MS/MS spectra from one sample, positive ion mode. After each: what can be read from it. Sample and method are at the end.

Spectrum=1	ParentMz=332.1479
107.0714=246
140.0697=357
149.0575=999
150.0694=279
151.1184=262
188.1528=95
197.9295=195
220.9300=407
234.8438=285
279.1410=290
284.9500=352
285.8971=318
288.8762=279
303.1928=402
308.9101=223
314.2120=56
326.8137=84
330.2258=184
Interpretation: Ion formula probably C18H22NO5+. This scan alone may not settle the call. Much of the strong signal is not assigned to this ion. It comes off at 3.6 min.

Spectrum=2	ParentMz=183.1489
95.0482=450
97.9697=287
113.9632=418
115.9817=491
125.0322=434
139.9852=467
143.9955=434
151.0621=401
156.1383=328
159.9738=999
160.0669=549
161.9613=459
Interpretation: Ion formula probably C10H19N2O+. This scan alone may not settle the call. Much of the strong signal is not assigned to this ion. It comes off at 3.9 min.

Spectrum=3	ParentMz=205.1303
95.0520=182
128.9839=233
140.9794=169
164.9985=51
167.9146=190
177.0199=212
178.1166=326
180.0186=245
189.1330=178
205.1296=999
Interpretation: Ion formula probably C10H18N2NaO+. This scan alone may not settle the call. Much of the strong signal is not assigned to this ion. It comes off at 3.4 min.

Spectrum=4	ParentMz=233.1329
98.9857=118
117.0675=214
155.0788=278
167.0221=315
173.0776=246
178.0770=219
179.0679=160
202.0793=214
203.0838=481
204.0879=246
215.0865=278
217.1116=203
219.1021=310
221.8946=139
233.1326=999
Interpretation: Ion formula probably C18H17+. This scan alone may not settle the call. Much of the strong signal is not assigned to this ion. It comes off at 4.2 min.

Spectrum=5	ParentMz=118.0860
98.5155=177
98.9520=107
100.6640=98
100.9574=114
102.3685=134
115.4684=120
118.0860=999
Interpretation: Ion formula probably C5H12NO2+. This scan alone may not settle the call. It comes off at 2.9 min.

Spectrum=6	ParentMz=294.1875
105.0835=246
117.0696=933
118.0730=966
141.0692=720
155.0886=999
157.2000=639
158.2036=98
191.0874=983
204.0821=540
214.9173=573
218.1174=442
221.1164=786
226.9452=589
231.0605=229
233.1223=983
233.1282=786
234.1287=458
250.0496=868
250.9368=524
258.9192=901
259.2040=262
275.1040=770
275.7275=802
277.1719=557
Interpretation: Ion formula probably C20H24NO+. This scan alone may not settle the call. Much of the strong signal is not assigned to this ion. It comes off at 4.3 min.

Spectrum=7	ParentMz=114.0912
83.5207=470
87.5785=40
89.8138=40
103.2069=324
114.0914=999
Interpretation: Ion formula probably C6H12NO+. This scan alone may not settle the call. It comes off at 3.1 min.

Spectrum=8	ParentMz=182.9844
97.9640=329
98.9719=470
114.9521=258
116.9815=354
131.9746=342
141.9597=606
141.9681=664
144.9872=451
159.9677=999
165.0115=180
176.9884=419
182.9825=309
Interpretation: Likely inorganic or metal-containing ion. This scan alone may not settle the call. Estimated probability 0.76. It comes off at 3.3 min.

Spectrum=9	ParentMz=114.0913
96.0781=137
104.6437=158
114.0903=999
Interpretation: The ion is C6H12NO+. This scan alone may not settle the call. It comes off at 4.3 min.

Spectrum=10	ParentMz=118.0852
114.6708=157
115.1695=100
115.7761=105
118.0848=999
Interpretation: Ion formula probably C5H12NO2+. This scan alone may not settle the call. It comes off at 2.8 min.

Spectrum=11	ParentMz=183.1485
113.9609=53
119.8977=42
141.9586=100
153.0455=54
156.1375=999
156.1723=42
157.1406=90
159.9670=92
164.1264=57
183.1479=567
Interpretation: Likely formula C10H18N2O ([M+H]+, ion C10H19N2O+). This scan alone may not settle the call. Estimated probability 0.92. It comes off at 3.4 min.
Peak assignments: 156.1375: C9H18NO+ (HCN lost) | 183.1479: C10H19N2O+ precursor

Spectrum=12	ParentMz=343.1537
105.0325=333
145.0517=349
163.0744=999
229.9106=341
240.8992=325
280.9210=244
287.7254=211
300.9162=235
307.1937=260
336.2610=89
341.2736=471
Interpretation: [M+H]+ of C20H22O5, probably Di(propylene glycol) dibenzoate, CC(COCC(C)OC(=O)c1ccccc1)OC(=O)c1ccccc1. Much of the strong signal is not assigned to this ion. It comes off at 3.0 min.

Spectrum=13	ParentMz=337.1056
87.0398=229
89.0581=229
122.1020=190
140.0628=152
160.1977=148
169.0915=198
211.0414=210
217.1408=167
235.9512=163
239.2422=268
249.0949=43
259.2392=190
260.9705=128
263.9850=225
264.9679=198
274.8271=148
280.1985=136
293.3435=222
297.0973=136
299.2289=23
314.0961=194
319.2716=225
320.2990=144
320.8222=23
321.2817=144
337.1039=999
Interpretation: Ion formula probably C18H18NaO5+. This ion alone may not settle the call. Much of the strong signal is not assigned to this ion. It comes off at 3.9 min.

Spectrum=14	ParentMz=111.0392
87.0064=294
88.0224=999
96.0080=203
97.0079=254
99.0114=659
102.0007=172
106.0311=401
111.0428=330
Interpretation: No annotation. It comes off at 2.8 min.

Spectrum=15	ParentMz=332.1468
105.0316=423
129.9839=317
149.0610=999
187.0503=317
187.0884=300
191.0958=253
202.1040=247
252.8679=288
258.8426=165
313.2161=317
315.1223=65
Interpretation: Ion formula probably C18H22NO5+. This scan alone may not settle the call. Much of the strong signal is not assigned to this ion. It comes off at 3.9 min.

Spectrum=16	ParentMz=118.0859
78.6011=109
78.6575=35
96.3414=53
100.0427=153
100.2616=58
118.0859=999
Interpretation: The ion is C5H12NO2+. This scan alone may not settle the call. It comes off at 4.0 min.

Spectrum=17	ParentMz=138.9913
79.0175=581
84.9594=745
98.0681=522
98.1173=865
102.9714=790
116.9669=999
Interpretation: Likely inorganic or metal-containing ion. This scan alone may not settle the call. Estimated probability 0.61. It comes off at 2.9 min.

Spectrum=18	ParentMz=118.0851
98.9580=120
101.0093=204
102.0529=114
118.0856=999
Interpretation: The ion is C5H12NO2+. This scan alone may not settle the call. It comes off at 3.5 min.

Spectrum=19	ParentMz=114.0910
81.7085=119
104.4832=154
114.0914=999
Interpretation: Ion formula probably C6H12NO+. This scan alone may not settle the call. It comes off at 4.0 min.

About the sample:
MS platform: maXis
Run type: blank
Method: C18 positive ESI, maXis Q-TOF
Title: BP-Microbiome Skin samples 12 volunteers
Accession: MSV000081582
